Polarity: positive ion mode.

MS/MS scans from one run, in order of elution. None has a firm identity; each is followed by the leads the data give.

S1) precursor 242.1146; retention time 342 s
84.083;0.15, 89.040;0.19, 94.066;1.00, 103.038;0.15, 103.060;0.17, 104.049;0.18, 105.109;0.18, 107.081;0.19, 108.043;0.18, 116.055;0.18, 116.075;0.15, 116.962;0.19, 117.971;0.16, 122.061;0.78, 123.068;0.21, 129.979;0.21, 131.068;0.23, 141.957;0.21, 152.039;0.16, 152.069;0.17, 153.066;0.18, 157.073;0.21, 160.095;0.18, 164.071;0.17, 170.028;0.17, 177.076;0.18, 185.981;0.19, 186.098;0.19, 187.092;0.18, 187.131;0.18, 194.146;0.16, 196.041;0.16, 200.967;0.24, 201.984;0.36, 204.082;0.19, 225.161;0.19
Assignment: Fragments with one fitting formula: 103.038 C4H7O3+, 84.083 C5H10N+.

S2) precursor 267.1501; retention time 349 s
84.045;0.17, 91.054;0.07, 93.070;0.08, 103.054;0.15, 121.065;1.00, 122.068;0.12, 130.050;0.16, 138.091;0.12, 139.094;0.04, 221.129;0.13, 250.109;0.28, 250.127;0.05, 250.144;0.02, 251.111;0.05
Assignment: Fragments with one fitting formula: 84.045 C4H6NO+. Candidate ion formulas, none certain: C12H19N4O3+ 0.42; C9H23N4O3S+ 0.16. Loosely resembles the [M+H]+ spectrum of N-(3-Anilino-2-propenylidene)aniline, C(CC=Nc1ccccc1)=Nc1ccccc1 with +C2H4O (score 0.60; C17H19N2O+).

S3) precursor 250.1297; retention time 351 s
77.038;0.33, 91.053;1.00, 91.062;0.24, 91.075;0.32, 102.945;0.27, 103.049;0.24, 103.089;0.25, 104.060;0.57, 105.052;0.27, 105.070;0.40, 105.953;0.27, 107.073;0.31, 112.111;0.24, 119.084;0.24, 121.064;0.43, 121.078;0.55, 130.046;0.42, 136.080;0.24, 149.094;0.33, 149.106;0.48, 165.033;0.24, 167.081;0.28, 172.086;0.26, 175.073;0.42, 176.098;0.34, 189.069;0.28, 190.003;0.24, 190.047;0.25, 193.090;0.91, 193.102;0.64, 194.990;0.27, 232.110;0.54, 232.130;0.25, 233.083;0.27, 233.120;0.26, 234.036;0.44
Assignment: Fragments with one fitting formula: 112.111 C7H14N+, 103.049 C3H7N2O2+, 91.075 C4H11O2+.

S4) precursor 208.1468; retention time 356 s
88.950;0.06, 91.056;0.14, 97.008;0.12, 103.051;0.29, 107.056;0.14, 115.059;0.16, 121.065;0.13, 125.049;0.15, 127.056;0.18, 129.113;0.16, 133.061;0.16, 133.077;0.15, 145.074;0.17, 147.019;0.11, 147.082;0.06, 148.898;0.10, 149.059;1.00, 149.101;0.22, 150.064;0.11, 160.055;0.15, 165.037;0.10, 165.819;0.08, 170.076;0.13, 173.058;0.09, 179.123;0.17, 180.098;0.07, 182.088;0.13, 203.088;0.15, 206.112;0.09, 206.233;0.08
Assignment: Best ion formula, uncertain: C11H18N3O+. Much of the strong signal is not assigned to this ion.

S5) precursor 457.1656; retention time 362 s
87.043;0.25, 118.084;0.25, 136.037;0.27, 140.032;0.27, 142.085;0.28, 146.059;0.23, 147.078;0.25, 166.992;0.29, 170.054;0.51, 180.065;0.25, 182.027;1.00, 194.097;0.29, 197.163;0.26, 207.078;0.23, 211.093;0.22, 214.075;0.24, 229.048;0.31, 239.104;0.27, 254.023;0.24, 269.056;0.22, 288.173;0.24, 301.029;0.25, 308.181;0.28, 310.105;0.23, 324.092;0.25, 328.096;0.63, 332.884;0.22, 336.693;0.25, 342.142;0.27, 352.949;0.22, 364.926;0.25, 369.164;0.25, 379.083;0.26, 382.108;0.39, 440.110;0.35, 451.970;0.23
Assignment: Fragments with one fitting formula: 170.054 C6H8N3O3+, 87.043 C4H7O2+. Candidate ion formulas, none certain: C19H26N6NaO4S+ 0.30.

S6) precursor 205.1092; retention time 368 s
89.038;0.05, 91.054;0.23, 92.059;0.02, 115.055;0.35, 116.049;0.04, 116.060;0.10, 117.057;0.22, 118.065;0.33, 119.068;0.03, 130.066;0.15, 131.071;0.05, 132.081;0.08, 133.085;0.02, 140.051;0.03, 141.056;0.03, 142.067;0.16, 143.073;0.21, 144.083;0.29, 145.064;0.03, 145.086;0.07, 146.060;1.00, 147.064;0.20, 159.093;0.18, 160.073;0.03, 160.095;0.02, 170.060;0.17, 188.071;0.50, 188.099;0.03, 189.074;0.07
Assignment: Probably not a sample metabolite as such: calcium adduct ion, CaC6H19N3O2+. This scan alone may not settle the call.

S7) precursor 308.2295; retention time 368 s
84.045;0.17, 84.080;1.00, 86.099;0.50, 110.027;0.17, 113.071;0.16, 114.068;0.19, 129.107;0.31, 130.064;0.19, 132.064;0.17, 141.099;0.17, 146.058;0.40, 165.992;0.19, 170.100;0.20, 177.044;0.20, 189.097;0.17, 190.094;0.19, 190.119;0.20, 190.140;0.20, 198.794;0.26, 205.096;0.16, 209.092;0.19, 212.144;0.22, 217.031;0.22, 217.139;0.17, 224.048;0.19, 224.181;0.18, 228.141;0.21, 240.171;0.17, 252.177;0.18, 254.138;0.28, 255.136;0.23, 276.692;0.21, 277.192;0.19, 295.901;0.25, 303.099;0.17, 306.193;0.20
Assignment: Fragments with one fitting formula: 84.080 C5H10N+.

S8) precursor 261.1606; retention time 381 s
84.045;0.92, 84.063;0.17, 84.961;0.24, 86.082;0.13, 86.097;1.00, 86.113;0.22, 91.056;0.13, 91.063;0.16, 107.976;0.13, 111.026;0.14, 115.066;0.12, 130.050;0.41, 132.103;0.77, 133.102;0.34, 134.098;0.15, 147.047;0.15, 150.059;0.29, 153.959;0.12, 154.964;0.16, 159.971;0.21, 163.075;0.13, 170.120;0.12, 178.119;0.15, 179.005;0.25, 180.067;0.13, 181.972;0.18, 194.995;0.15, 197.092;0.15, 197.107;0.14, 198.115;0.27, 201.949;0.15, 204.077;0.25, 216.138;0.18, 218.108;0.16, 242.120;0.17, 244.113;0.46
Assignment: Best ion formula, uncertain: C15H21N2O2+. This scan alone may not settle the call. Much of the strong signal is not assigned to this ion.

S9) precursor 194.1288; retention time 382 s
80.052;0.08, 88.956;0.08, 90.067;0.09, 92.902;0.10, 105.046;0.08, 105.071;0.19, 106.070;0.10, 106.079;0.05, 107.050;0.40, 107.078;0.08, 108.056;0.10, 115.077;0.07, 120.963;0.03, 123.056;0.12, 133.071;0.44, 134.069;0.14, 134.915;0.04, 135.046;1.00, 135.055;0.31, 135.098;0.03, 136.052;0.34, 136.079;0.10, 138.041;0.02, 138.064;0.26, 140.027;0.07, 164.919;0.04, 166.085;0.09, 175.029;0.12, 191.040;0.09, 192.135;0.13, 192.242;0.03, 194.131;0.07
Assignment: Best ion formula, uncertain: C10H16N3O+. This spectrum alone may not be enough to confirm it. Much of the strong signal is not assigned to this ion.

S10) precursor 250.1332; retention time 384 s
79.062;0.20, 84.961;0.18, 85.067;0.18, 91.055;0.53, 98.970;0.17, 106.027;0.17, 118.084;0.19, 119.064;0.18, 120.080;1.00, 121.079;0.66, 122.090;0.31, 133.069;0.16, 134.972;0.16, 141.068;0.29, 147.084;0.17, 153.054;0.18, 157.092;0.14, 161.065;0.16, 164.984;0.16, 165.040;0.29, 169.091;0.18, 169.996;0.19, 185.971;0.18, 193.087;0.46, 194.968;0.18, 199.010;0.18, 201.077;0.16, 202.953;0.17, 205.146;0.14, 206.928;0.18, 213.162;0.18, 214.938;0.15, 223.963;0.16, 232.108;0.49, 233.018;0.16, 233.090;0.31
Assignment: Fragments with one fitting formula: 91.055 C7H7+, 85.067 C5H9O+.

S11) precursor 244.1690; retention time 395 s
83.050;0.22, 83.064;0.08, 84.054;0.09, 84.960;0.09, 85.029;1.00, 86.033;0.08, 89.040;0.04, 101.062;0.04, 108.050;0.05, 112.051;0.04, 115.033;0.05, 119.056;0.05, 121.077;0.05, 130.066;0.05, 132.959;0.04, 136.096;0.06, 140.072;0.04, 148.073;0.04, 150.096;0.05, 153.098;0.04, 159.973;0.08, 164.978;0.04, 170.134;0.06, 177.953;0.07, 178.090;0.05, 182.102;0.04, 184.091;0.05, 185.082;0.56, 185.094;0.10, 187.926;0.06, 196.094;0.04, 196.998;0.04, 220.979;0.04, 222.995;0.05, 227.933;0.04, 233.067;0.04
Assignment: Fragments with one fitting formula: 85.029 C4H5O2+.

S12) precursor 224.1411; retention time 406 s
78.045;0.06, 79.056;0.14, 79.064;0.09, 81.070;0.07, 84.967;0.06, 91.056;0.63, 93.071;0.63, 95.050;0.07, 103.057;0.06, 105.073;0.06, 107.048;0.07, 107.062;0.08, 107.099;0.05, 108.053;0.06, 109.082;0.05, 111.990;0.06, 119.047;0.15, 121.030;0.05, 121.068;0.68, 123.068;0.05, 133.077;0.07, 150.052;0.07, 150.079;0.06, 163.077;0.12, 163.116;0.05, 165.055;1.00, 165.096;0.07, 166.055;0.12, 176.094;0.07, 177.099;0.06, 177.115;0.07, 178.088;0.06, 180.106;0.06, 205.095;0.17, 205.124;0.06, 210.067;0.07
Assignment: Fragments with one fitting formula: 93.071 C7H9+, 79.056 C6H7+.

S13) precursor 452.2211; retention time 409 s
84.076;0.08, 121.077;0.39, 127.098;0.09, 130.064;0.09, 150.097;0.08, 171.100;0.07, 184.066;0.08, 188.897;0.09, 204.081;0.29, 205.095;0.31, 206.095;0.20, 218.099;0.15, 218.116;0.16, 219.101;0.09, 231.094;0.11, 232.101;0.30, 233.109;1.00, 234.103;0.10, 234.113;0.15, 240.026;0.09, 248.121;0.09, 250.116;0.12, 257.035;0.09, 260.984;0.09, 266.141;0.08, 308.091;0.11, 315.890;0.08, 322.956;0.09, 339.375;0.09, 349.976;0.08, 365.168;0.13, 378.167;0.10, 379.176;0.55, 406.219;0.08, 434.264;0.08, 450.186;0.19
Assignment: Candidate ion formulas, none certain: C25H30N3O5+ 0.61. The first would be C25H29N3O5 as [M+H]+. Under C25H30N3O5+: peaks explained: 378.167 C23H24NO4+, 308.091 C18H14NO4+, 266.141 C14H20NO4+, 250.116 C12H16N3O3+, 248.121 C16H14N3+, 234.103 C15H12N3+, 233.109 C16H13N2+, 231.094 C16H11N2+, 219.101 C13H15O3+, 218.099 C16H12N+, 204.081 C15H10N+, 130.064 C9H8N+, 121.077 C7H9N2+.

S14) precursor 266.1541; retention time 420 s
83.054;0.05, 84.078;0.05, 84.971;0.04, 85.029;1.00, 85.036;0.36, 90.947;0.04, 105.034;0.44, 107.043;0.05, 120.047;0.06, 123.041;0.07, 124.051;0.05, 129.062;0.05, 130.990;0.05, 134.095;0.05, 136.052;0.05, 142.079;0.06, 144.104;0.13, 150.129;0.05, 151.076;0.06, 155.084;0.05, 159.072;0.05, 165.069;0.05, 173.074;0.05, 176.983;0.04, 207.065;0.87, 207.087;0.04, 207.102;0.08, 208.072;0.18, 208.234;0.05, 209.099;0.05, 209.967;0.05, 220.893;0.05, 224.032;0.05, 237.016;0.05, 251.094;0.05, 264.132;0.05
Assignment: Fragments with one fitting formula: 150.129 C10H16N+, 144.104 C7H14NO2+.

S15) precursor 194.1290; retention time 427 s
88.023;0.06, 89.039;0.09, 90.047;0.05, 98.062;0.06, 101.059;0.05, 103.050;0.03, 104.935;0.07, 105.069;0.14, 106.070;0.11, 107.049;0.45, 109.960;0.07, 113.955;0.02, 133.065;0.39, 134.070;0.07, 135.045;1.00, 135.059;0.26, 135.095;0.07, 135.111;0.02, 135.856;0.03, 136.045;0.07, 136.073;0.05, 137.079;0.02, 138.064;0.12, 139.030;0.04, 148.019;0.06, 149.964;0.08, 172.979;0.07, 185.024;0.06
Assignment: Best ion formula, uncertain: C10H16N3O+. This spectrum alone may not be enough to confirm it. Much of the strong signal is not assigned to this ion.

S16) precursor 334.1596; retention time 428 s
84.043;0.12 = C4H6NO+, 118.063;0.21, 118.067;0.32 = C5H9FNO+, 118.070;0.22, 130.087;0.07 = C6H12NO2+, 132.078;0.07, 136.084;0.06, 137.070;0.07 = C7H9N2O+, 146.059;0.26 = C9H8NO+, 151.040;0.07 = C8H7O3+, 151.134;0.07, 162.073;0.07 = C10H9FN+, 170.066;0.07, 178.023;0.07, 182.085;0.16, 188.072;1.00, 189.076;0.37, 190.075;0.08, 192.066;0.07 = C10H10NO3+, 195.101;0.07 = C11H15O3+, 202.073;0.06, 205.099;0.20, 209.099;0.07, 225.105;0.24, 229.850;0.07, 237.075;0.07, 239.979;0.07, 254.890;0.09, 259.086;0.09 = C14H12FN2O2+ loss of C3H9NO, 271.106;0.07 = C15H15N2O3+ loss of C2H6FN, 273.126;0.06, 276.873;0.13, 285.007;0.07, 297.053;0.08, 316.120;0.07, 318.120;0.07
Assignment: Best ion formula, uncertain: C17H21FN3O3+.
